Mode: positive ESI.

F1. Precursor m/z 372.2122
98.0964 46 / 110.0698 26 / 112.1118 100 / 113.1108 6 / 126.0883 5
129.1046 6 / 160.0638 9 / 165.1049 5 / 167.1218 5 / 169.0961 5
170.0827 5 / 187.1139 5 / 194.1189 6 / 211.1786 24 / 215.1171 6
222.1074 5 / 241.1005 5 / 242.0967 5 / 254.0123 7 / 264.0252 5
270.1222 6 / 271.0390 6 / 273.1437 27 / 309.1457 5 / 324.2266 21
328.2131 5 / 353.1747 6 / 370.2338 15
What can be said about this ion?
Ion formula probably C17H30N3O6+. This ion alone may not settle the call. (p = 0.54). Eluted at 169 s.
Peak formulas, by exact mass: m/z 98.0964 C6H12N+ | m/z 112.1118 C7H14N+ | m/z 222.1074 C7H16N3O5+ | m/z 273.1437 C12H21N2O5+ (C5H9NO lost)

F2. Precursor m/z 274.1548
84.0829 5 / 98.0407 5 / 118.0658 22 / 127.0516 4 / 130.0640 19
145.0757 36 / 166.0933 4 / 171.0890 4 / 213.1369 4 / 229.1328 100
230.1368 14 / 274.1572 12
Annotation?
Likely formula C15H19N3O2 ([M+H]+, ion C15H20N3O2+). (p = 0.76). Eluted at 39 s.
Peak formulas, by exact mass: m/z 118.0658 C8H8N+ | m/z 145.0757 C9H9N2+ | m/z 229.1328 C14H17N2O+ (CH3NO lost) | m/z 274.1572 C15H20N3O2+ precursor

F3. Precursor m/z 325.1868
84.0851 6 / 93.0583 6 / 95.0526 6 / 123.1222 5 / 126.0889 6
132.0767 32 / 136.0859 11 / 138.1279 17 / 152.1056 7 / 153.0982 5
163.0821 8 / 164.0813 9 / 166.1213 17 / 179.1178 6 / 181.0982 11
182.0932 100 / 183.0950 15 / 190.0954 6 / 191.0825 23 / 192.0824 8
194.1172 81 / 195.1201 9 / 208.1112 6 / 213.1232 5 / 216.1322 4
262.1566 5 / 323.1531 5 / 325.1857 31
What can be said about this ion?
Low-mass fragments fit 164.0813 C8H10N3O+, 138.1279 C9H16N+. Candidate ion formulas, none certain: C15H25N4O4+, score 0.45. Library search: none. Eluted at 155 s.

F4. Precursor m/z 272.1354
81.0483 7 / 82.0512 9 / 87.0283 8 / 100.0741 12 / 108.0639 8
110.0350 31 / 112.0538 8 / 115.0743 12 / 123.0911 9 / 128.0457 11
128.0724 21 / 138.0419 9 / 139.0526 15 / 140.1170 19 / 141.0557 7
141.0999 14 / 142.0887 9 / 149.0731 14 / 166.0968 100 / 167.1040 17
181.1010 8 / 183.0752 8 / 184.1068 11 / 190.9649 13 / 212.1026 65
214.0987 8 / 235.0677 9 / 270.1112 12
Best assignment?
Low-mass fragments fit 123.0911 C7H11N2+, 110.0350 C4H4N3O+. No formula scored well. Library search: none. Eluted at 25 s.

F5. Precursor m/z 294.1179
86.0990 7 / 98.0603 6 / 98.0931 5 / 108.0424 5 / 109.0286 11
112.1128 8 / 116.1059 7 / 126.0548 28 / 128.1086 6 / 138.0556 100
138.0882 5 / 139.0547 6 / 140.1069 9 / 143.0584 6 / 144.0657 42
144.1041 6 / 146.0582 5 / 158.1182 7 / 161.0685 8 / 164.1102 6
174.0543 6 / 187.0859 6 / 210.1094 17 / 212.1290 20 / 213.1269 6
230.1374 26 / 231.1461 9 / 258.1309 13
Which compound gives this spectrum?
Tentatively N-Acetylmuramic Acid, CC(=O)NC1C(O)OC(CO)C(O)C1OC(C)C(=O)O or a related isomer (C11H19NO8, [M+H]+). (p = 0.69). Eluted at 22 s.
Peak formulas, by exact mass: m/z 98.0603 C5H8NO+ | m/z 109.0286 C6H5O2+ | m/z 112.1128 C7H14N+ | m/z 126.0548 C6H8NO2+ | m/z 138.0556 C7H8NO2+ | m/z 140.1069 C8H14NO+ | m/z 144.0657 C6H10NO3+ | m/z 158.1182 C8H16NO2+ | m/z 174.0543 C10H8NO2+
Candidates for C11H19NO8 [M+H]+, with the chance of each: N-Acetylmuramic acid, CC(=O)NC(C=O)C(OC(C)C(=O)O)C(O)C(O)CO 60% | not listed 40%

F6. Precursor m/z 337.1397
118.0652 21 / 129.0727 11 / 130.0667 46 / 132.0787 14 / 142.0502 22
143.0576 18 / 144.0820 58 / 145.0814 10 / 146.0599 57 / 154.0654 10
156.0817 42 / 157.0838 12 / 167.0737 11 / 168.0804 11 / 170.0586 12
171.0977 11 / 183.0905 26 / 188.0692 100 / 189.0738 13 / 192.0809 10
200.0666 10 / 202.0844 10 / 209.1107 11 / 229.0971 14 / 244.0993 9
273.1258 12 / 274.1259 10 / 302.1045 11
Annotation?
The ion is C16H21N2O6+. This scan alone may not settle the call. Eluted at 54 s.

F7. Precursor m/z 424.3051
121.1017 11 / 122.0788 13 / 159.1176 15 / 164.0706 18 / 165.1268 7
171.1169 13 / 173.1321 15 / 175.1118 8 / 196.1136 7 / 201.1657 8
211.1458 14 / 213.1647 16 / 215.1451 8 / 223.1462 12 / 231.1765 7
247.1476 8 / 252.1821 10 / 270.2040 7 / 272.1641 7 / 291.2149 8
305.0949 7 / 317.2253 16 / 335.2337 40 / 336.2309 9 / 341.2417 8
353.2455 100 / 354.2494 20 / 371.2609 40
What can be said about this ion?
Likely formula C24H38O5 ([M+NH4]+, ion C24H42NO5+). Eluted at 182 s.

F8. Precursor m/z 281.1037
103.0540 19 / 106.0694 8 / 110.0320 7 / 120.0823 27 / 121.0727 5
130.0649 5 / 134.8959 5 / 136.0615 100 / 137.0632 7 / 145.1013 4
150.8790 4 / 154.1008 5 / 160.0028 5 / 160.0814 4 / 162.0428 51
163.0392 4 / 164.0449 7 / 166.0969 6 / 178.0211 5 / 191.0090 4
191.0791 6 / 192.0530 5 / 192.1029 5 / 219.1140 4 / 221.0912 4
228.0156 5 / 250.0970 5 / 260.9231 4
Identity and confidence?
Low-mass fragments fit 136.0615 C5H6N5+, 130.0649 C9H8N+, 103.0540 C8H7+. Commonly read as 136.0615 (protonated adenine), though other structures fit. No formula scored well. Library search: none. Eluted at 55 s.

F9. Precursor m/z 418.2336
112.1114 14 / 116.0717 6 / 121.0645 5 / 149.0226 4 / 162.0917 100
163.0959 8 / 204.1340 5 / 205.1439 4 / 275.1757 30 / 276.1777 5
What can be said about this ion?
Likely formula C22H31N3O5 ([M+H]+, ion C22H32N3O5+). (p = 0.78). Eluted at 184 s.
Peak formulas, by exact mass: m/z 112.1114 C7H14N+ | m/z 121.0645 C8H9O+ | m/z 149.0226 C8H5O3+ | m/z 162.0917 C10H12NO+ | m/z 204.1340 C8H18N3O3+ | m/z 205.1439 C10H21O4+ | m/z 275.1757 C16H23N2O2+

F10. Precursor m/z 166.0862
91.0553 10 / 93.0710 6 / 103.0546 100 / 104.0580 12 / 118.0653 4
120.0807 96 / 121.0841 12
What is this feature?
Tentatively Phenylalanine, NC(Cc1ccccc1)C(=O)O (C9H11NO2, [M+H]+). (p = 0.67). Eluted at 26 s.
Peak formulas, by exact mass: m/z 103.0546 C8H7+ (CH5NO2 lost) | m/z 118.0653 C8H8N+ (CH4O2 lost) | m/z 120.0807 C8H10N+ (CH2O2 lost)
Candidates for C9H11NO2 [M+H]+, with the chance of each: Phenylalanine, NC(Cc1ccccc1)C(=O)O 67% | not listed 33%

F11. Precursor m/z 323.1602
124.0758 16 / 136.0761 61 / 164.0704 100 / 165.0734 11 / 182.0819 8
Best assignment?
Ion formula probably C16H23N2O5+. (p = 0.51). Eluted at 187 s.
Peak formulas, by exact mass: m/z 124.0758 C7H10NO+ | m/z 136.0761 C8H10NO+ | m/z 164.0704 C9H10NO2+ | m/z 182.0819 C9H12NO3+

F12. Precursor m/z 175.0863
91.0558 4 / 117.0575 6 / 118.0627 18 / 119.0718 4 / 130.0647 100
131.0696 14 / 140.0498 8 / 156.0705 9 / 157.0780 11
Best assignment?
Likely formula C10H10N2O ([M+H]+, ion C10H11N2O+). This scan alone may not settle the call. (p = 0.92). Eluted at 48 s.
Peak formulas, by exact mass: m/z 130.0647 C9H8N+ (CH3NO lost) | m/z 140.0498 C10H6N+ (H2O + NH3 lost)
Candidates for C10H10N2O [M+H]+, with the chance of each: 2-amino-1-(1H-indol-3-yl)ethanone, NCC(=O)c1c[nH]c2ccccc12 31% | not listed 69%

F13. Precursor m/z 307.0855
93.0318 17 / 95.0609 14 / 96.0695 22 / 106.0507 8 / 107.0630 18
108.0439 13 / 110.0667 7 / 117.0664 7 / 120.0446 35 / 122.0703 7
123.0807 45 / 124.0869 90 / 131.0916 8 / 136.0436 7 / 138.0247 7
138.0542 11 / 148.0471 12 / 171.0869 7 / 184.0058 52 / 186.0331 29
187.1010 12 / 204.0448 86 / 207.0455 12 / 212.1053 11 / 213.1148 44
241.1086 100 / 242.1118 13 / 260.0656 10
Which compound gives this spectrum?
Low-mass fragments fit 124.0869 C6H10N3+, 123.0807 C8H11O+, 95.0609 C5H7N2+. No formula scored well. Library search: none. Eluted at 154 s.

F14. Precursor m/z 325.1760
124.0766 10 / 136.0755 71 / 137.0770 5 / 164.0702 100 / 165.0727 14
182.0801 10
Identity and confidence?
Likely formula C16H24N2O5 ([M+H]+, ion C16H25N2O5+). This scan alone may not settle the call. (p = 0.73). Eluted at 185 s.
Peak formulas, by exact mass: m/z 124.0766 C7H10NO+ | m/z 136.0755 C8H10NO+ | m/z 164.0702 C9H10NO2+ | m/z 182.0801 C9H12NO3+

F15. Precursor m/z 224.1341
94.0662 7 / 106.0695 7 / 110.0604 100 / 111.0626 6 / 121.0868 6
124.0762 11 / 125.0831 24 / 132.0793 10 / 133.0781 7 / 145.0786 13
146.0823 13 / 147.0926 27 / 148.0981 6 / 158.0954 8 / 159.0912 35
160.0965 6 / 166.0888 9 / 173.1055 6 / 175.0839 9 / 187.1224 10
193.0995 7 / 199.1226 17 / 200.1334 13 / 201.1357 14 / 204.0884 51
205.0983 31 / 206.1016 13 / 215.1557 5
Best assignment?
No formula scored well. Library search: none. Eluted at 177 s.

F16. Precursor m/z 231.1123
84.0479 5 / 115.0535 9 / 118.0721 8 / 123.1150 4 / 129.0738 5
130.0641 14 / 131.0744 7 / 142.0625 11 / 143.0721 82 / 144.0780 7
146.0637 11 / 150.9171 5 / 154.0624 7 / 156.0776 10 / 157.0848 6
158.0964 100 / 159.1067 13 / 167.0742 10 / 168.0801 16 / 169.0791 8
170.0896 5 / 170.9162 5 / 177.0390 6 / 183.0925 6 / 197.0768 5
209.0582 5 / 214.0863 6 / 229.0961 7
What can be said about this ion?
Likely Tetrahydroharman-3-carboxylic acid, CC1NC(C(=O)O)Cc2c1[nH]c1ccccc21 (C13H14N2O2, [M+H]+). This scan alone may not settle the call. (p = 0.80). Eluted at 102 s.
Peak formulas, by exact mass: m/z 115.0535 C9H7+ | m/z 130.0641 C9H8N+ indolylmethyl (quinolinium) | m/z 143.0721 C10H9N+• | m/z 158.0964 C11H12N+ (C2H3NO2 lost) | m/z 168.0801 C12H10N+ (CH5NO2 lost) | m/z 183.0925 C12H11N2+ (CH4O2 lost) | m/z 214.0863 C13H12NO2+ (NH3 lost)
Candidates for C13H14N2O2 [M+H]+, with the chance of each: Tetrahydroharman-3-carboxylic acid, CC1NC(C(=O)O)Cc2c1[nH]c1ccccc21 80% | not listed 20%

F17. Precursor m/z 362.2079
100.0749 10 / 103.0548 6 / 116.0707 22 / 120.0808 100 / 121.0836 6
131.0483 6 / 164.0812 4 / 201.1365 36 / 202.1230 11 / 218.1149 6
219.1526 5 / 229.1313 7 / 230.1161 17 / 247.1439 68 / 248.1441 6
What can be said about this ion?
Tentatively Val-Phe-Pro, CC(C)C(N)C(=O)NC(Cc1ccccc1)C(=O)N1CCCC1C(=O)O or a related isomer (C19H27N3O4, [M+H]+). Class: Carboxylic acids and derivatives. (p = 0.52). Eluted at 174 s.
Peak formulas, by exact mass: m/z 100.0749 C5H10NO+ | m/z 103.0548 C8H7+ | m/z 116.0707 C5H10NO2+ | m/z 120.0808 C8H10N+ | m/z 131.0483 C9H7O+ | m/z 164.0812 C8H10N3O+ | m/z 202.1230 C13H16NO+ | m/z 247.1439 C14H19N2O2+ | m/z 248.1441 C18H18N+
Candidates for C19H27N3O4 [M+H]+, with the chance of each: Val-Phe-Pro, CC(C)C(N)C(=O)NC(Cc1ccccc1)C(=O)N1CCCC1C(=O)O 7% | Phe-Val-Pro, CC(C)C(NC(=O)C(N)Cc1ccccc1)C(=O)N1CCCC1C(=O)O 5% | not listed 88%

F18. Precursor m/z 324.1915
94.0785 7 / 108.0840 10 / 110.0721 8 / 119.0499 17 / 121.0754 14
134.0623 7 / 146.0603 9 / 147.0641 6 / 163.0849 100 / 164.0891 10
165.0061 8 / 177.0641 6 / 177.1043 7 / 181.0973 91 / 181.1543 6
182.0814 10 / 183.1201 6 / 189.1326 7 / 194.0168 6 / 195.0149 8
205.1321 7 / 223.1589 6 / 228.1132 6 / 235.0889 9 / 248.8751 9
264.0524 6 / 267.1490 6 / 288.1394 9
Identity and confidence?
Ion formula probably C16H26N3O4+. This scan alone may not settle the call. (p = 0.74). Eluted at 174 s.
Peak formulas, by exact mass: m/z 110.0721 C5H8N3+ | m/z 119.0499 C8H7O+ | m/z 121.0754 C7H9N2+ | m/z 146.0603 C9H8NO+ | m/z 181.0973 C9H13N2O2+ | m/z 182.0814 C9H12NO3+ | m/z 228.1132 C13H14N3O+ (C3H12O3 lost)

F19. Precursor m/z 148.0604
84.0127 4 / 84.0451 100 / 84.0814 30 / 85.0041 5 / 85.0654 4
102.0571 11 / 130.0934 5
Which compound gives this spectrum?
Tentatively glutamic acid, NC(CCC(=O)O)C(=O)O (C5H9NO4, [M+H]+). Class: Carboxylic acids and derivatives. This scan alone may not settle the call. (p = 0.63). Eluted at 17 s.
Peak formulas, by exact mass: m/z 84.0451 C4H6NO+ (CH2O2 + H2O lost)
Candidates for C5H9NO4 [M+H]+, with the chance of each: glutamic acid, NC(CCC(=O)O)C(=O)O 63% | 4-amino-4-(dioxiran-3-yl)butanoic acid, NC(CCC(=O)O)C1OO1 3% | not listed 34%

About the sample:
Sample origin: Mus musculus
Instrument: impact
Material: caecum tissue
Extract: methanol-water (1:1)
Health: healthy
Method: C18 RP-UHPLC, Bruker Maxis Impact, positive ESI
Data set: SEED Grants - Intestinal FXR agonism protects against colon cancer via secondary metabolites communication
Tags: SEED Grants, Mouse, GNPS, Metabolomics
MassIVE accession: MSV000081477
